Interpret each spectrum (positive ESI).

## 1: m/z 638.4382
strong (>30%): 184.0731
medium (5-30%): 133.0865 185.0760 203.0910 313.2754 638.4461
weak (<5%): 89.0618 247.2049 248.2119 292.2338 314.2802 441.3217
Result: A weak lead: PC O-24:1;O2, C32H64NO9P, [M+H]+. Estimated probability 0.71. Elutes at 7.6 min.
Annotated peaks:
  638.4461 = precursor
  441.3217 = C25H45O6+
  203.0910 = C9H15O5+
  184.0731 = C5H15NO4P+

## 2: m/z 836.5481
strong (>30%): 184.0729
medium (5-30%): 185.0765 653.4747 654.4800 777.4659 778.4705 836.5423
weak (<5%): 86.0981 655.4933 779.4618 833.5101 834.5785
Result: [M+H]+ of C46H78NO10P; a weak lead is CCCc1oc(CCCCCCCCC(=O)OCC(COP(=O)([O-])OCC[N+](C)(C)C)OC(=O)CCCC=CCC=CCC=CCC=CCCCCCO)c(C)c1C or something close to it. Class: Glycerophospholipids. Estimated probability 0.51. Elutes at 8.8 min.
Annotated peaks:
  836.5423 = precursor
  653.4747 = C34H70O9P+
  184.0729 = C5H15NO4P+

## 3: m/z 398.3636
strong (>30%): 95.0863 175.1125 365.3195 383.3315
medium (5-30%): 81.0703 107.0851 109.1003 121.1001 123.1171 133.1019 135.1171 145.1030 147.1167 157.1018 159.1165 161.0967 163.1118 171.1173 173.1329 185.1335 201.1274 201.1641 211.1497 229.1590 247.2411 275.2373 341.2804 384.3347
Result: Ion formula C24H48NO3+; adduct and structure open. Class: Carboxylic acids and derivatives. A better scan would help confirm this. Estimated probability 0.93. Elutes at 9.5 min.
Annotated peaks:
  201.1641 = C15H21+
  185.1335 = C14H17+
  175.1125 = C12H15O+
  173.1329 = C13H17+
  171.1173 = C13H15+
  163.1118 = C11H15O+
  161.0967 = C11H13O+
  159.1165 = C12H15+
  157.1018 = C12H13+
  147.1167 = C11H15+
  135.1171 = C10H15+
  133.1019 = C10H13+
  123.1171 = C9H15+
  109.1003 = C8H13+
  107.0851 = C8H11+
  95.0863 = C7H11+
  81.0703 = C6H9+

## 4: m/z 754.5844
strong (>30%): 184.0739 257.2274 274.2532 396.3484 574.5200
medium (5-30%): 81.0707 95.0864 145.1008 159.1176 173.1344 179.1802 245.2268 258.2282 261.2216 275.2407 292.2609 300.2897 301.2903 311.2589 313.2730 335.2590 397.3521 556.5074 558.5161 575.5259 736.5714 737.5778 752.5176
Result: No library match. No confident formula. Losses from the precursor: C6H12O6 to 574.5200. Low-mass fragments fit 145.1008 C11H13+. Elutes at 10.4 min.

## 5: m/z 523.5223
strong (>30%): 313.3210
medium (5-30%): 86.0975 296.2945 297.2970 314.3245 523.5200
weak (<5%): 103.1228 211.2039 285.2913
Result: [M+H]+ of C33H66N2O2; a weak lead is N-[5-(tetradecanoylamino)pentyl]tetradecanamide, CCCCCCCCCCCCCC(=O)NCCCCCNC(=O)CCCCCCCCCCCCC or something close to it. Estimated probability 0.57. Elutes at 10.6 min.
Annotated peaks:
  523.5200 = precursor
  313.3210 = C19H41N2O+
  296.2945 = C19H38NO+
  86.0975 = C5H12N+
Ranked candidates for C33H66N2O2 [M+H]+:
  N-[5-(tetradecanoylamino)pentyl]tetradecanamide, CCCCCCCCCCCCCC(=O)NCCCCCNC(=O)CCCCCCCCCCCCC, p=0.57
  none of these, p=0.43

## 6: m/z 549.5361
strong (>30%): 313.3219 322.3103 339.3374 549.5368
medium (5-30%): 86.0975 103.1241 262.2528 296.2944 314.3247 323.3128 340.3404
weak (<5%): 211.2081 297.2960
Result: Likely formula C35H68N2O2 ([M+H]+, ion C35H69N2O2+). Class: Fatty Acyls. Estimated probability 0.90. Elutes at 10.6 min.
Annotated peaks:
  549.5368 = precursor
  339.3374 = C21H43N2O+
  322.3103 = C21H40NO+
  313.3219 = C19H41N2O+
  296.2944 = C19H38NO+
  262.2528 = C18H32N+
  86.0975 = C5H12N+
Ranked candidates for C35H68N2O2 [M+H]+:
  CCCCCCC=CCCCCCCCC(=O)NCCCCCNC(=O)CCCCCCCCCCCCC (in silico), p=0.20
  none of these, p=0.80

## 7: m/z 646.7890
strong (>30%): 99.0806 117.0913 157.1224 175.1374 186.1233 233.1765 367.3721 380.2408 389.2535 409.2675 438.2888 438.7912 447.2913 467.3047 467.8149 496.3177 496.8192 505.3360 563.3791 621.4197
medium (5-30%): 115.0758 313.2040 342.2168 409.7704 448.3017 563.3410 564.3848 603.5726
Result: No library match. No confident formula. Low-mass fragments fit 157.1224 C9H17O2+, 117.0913 C6H13O2+, 115.0758 C6H11O2+, 99.0806 C6H11O+. Elutes at 11.3 min.

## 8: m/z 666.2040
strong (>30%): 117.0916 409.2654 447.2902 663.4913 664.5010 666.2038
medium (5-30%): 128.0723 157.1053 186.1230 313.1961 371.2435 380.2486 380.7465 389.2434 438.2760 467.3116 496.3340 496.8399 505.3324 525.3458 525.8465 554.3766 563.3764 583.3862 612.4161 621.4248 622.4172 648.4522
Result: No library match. No confident formula. Low-mass fragments fit 117.0916 C6H13O2+. Elutes at 11.5 min.

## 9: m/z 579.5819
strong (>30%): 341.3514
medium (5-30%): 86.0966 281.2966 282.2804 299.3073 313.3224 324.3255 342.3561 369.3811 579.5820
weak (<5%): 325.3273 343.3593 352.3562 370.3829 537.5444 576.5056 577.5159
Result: Likely formula C37H74N2O2 ([M+H]+, ion C37H75N2O2+). Elutes at 11.9 min.

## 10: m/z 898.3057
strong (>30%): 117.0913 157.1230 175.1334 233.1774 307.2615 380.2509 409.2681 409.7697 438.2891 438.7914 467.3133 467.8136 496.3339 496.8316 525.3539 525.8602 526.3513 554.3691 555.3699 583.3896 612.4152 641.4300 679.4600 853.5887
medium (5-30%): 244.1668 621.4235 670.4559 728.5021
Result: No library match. No confident formula. Low-mass fragments fit 157.1230 C9H17O2+, 117.0913 C6H13O2+. Elutes at 12.3 min.

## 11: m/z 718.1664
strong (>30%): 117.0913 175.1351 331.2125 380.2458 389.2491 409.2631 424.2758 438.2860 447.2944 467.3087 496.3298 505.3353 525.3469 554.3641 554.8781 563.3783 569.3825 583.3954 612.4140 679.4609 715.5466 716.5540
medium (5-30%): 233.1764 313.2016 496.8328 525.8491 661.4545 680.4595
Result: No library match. No confident formula. Low-mass fragments fit 117.0913 C6H13O2+. Elutes at 12.5 min.

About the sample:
Source given for the study: food metagenome
Instrument: maXis
Sample metadata: setting: solid material, frozen; method: C18 reverse phase UHPLC, ESI positive, Bruker maXis impact HD; extract: ethanol-water (19:1); material: Fish_based_zoo; food category: food_source_complex
Dataset: GFOP - Food - Beverage - Data set 1
